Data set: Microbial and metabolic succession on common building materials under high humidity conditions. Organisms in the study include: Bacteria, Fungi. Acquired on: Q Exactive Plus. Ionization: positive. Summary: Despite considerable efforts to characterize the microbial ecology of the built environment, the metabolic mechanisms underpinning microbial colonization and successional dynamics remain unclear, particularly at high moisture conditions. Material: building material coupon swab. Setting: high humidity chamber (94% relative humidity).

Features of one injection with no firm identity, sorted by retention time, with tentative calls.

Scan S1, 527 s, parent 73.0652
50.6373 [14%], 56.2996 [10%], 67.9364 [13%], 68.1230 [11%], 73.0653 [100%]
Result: Ion formula probably C4H9O+. May be an in-source fragment.

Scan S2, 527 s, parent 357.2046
161.0957 [20%] C11H13O+, 177.0909 [5%] C11H13O2+, 187.0747 [100%] C12H11O2+, 188.0783 [14%], 206.9406 [8%], 207.9487 [5%], 249.1828 [14%], 269.1534 [11%] C18H21O2+ (C4H8O2 lost), 315.1573 [28%] C19H23O4+ (C3H6 lost), 316.1620 [4%]
Result: Ion formula probably C22H29O4+. This scan alone may not settle the call. Confidence 0.76.

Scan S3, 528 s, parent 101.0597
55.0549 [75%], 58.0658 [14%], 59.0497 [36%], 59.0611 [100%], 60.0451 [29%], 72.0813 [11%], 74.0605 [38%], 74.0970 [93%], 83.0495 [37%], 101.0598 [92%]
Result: Composition C5H9O2+; not identified further.
